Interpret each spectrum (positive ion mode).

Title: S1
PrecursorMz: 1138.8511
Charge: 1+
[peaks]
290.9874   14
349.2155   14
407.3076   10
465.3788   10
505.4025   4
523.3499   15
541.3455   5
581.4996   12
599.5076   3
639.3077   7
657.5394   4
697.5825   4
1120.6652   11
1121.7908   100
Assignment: Ion formula probably C57H120NO20+. A better scan would help confirm this. Retention 24.1 min.

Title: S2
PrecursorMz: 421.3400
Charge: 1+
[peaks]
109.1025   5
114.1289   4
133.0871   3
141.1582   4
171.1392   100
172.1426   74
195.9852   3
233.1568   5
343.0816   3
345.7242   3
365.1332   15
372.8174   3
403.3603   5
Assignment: Low-mass fragments fit 171.1392 C10H19O2+, 109.1025 C8H13+. Retention 24.0 min.

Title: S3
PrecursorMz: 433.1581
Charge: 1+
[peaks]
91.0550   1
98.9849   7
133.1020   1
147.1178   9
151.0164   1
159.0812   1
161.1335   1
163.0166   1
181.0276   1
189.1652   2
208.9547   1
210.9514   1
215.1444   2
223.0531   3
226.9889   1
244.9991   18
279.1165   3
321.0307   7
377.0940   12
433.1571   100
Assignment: Mass differences fit C4H8 to 377.0940. Ranked ion formulas (unconfirmed): C19H31O7P2+ (94% of fragment height). Top candidate: [M+H]+ of C19H30O7P2. Under C19H31O7P2+: peaks explained: 377.0940 C15H23O7P2+, 321.0307 C11H15O7P2+, 279.1165 C15H20O3P+, 244.9991 C5H11O7P2+, 226.9889 C5H9O6P2+, 223.0531 C11H12O3P+, 215.1444 C15H19O+, 189.1652 C14H21+, 163.0166 C5H8O4P+, 161.1335 C12H17+, 147.1178 C11H15+, 98.9849 H4O4P+, 91.0550 C7H7+. Retention 24.3 min.

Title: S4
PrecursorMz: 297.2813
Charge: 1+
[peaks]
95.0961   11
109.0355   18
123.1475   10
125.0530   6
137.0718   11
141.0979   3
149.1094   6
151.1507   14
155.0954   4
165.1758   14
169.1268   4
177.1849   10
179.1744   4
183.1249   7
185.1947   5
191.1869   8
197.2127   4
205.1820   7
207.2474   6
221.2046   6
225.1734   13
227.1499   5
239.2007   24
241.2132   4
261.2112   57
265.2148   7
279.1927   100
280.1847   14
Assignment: Composition C19H37O2+; not identified further. A better scan would help confirm this. Much of the strong signal is not assigned to this ion. Retention 25.6 min.

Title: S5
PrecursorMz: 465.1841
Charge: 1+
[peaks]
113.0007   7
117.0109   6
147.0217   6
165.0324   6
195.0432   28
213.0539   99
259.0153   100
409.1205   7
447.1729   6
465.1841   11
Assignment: Ranked ion formulas (unconfirmed): C20H35O8P2+ (100% of fragment height); C25H31NaO5P+ (100% of fragment height). Top candidate: [M+H]+ of C20H34O8P2. Under C20H35O8P2+: fragments: 447.1729 C20H33O7P2+, 409.1205 C16H27O8P2+, 259.0153 C6H13O7P2+, 195.0432 C6H12O5P+, 165.0324 C5H10O4P+, 147.0217 C5H8O3P+, 113.0007 CH6O4P+. Retention 25.6 min.

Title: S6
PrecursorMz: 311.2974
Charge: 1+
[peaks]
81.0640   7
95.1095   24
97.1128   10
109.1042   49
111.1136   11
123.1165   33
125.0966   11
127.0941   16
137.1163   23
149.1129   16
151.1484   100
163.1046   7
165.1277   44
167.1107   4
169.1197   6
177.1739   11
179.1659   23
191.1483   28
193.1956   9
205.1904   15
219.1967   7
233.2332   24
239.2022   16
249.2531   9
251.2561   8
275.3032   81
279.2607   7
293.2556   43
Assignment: Ion formula probably C20H39O2+. Much of the strong signal is not assigned to this ion. Retention 23.2 min.

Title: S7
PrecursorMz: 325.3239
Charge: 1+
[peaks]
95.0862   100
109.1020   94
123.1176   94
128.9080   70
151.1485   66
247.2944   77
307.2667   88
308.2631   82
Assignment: C20H41N2O+; most likely C20H40N2O as [M+H]+. No structure assigned. Retention 25.8 min.
Assigned peaks: 95.0862 C7H11+; 109.1020 C8H13+; 123.1176 C9H15+; 151.1485 C11H19+ (loss of C9H22N2O)

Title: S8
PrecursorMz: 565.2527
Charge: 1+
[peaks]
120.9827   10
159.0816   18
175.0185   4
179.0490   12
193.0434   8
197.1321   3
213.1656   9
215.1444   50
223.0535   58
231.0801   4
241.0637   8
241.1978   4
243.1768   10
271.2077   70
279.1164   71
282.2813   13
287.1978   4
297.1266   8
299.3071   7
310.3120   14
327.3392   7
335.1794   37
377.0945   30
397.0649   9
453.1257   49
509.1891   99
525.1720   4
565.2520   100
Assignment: Ion formula probably C29H43O7P2+. Retention 25.3 min.
Assigned peaks: 159.0816 C11H11O+; 179.0490 C6H12O4P+; 213.1656 C16H21+; 215.1444 C15H19O+; 223.0535 C11H12O3P+; 231.0801 C10H16O4P+; 241.0637 C11H14O4P+; 243.1768 C17H23O+; 271.2077 C19H27O+; 279.1164 C15H20O3P+; 297.1266 C15H22O4P+; 335.1794 C19H28O3P+; 377.0945 C15H23O7P2+ (loss of C14H20); 453.1257 C21H27O7P2+ (loss of C8H16); 509.1891 C25H35O7P2+ (loss of C4H8); 565.2520 C29H43O7P2+ precursor

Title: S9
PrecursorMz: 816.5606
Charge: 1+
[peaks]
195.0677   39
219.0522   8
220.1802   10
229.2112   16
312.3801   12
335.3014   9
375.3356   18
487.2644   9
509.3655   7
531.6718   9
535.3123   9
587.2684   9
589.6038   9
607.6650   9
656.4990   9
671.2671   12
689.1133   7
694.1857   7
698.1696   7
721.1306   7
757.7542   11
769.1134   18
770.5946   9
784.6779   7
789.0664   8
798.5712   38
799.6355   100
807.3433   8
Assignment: Ion formula probably C47H79NO8P+. Much of the strong signal is not assigned to this ion. Retention 23.9 min.

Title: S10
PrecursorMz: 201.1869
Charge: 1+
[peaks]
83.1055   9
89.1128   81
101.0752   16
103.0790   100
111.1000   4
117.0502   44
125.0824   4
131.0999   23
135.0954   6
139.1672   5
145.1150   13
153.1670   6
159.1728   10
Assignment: Composition C12H25O2+; not identified further. A better scan would help confirm this. Much of the strong signal is not assigned to this ion. Retention 25.0 min.

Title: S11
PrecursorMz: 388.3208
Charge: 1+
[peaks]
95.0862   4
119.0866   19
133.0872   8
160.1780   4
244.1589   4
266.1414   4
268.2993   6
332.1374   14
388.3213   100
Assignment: Low-mass fragments fit 133.0872 C6H13O3+, 119.0866 C9H11+, 95.0862 C7H11+. Commonly read as 133.0872 (polyethylene glycol unit), though other structures fit. Retention 23.4 min.

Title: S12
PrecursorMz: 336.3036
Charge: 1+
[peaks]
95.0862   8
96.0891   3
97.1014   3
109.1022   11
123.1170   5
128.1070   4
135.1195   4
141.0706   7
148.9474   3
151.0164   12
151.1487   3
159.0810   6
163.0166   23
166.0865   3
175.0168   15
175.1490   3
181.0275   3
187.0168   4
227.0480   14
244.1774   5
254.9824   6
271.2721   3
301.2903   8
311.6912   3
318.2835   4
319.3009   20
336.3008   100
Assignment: Low-mass fragments fit 109.1022 C8H13+, 97.1014 C7H13+, 95.0862 C7H11+. Retention 25.1 min.

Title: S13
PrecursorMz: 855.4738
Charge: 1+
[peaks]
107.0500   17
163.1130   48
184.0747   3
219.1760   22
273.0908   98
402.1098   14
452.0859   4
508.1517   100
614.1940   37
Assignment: Low-mass fragments fit 163.1130 C11H15O+, 107.0500 C7H7O+. Retention 25.2 min.

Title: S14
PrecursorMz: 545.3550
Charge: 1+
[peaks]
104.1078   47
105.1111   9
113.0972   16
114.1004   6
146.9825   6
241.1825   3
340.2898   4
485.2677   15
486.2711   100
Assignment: Low-mass fragments fit 113.0972 C7H13O+, 104.1078 C5H14NO+. Commonly read as 104.1078 (choline), though other structures fit. Retention 24.6 min.

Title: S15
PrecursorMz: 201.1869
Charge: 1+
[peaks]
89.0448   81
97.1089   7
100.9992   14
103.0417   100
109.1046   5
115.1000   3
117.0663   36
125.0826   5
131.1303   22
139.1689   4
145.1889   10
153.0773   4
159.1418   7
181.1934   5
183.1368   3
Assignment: Composition C12H25O2+; not identified further. A better scan would help confirm this. Much of the strong signal is not assigned to this ion. Retention 25.0 min.

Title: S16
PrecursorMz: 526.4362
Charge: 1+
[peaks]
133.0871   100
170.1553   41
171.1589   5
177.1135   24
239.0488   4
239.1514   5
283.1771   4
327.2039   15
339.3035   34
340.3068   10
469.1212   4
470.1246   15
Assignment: Low-mass fragments fit 170.1553 C10H20NO+, 133.0871 C6H13O3+. Commonly read as 133.0871 (polyethylene glycol unit), though other structures fit. Retention 25.3 min.

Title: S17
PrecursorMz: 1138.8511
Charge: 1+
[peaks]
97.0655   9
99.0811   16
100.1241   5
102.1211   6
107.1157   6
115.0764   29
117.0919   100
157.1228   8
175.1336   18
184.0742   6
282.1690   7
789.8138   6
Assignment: Tentatively CC(O)COC(C)COC(C)COC(C)COC(C)COC(C)COC(C)COC(C)COC(C)COC(C)COC(C)COC(C)COC(C)COC(C)COC(C)COC(C)COC(C)COC(C)COC(C)CO (C57H116O20, [M+NH4]+). Retention 24.1 min.
Candidates for C57H116O20 [M+NH4]+, with the chance of each: CC(O)COC(C)COC(C)COC(C)COC(C)COC(C)COC(C)COC(C)COC(C)COC(C)COC(C)COC(C)COC(C)COC(C)COC(C)COC(C)COC(C)COC(C)COC(C)CO (58%); other (42%)
Assigned peaks: 97.0655 C6H9O+; 99.0811 C6H11O+; 115.0764 C6H11O2+; 117.0919 C6H13O2+; 157.1228 C9H17O2+; 175.1336 C9H19O3+

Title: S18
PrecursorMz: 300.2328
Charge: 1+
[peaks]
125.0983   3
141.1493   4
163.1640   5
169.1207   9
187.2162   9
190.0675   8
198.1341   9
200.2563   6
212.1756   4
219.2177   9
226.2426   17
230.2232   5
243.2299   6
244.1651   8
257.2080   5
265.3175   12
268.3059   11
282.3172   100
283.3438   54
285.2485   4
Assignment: Ion formula probably C18H31NNaO+. Another ion of the same compound would help confirm this. Retention 23.3 min.

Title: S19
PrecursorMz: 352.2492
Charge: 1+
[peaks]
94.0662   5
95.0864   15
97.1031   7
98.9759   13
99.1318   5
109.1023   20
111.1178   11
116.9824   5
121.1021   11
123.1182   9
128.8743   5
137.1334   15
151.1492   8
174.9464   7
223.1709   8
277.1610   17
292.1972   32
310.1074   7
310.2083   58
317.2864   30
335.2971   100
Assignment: Low-mass fragments fit 151.1492 C11H19+, 137.1334 C10H17+, 123.1182 C9H15+, 121.1021 C9H13+, 111.1178 C8H15+, 109.1023 C8H13+, 95.0864 C7H11+, 94.0662 C6H8N+. Retention 23.7 min.

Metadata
Organism or sample type: Mus musculus
Mass spectrometer: LTQ Orbitrap Velos
Preparation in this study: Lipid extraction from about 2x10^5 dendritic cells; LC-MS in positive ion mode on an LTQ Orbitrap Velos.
Treatment: West Nile virus wild type (WNV-NY)
Time: 8 h
Method: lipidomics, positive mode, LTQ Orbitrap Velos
Material: dendritic cells
Title: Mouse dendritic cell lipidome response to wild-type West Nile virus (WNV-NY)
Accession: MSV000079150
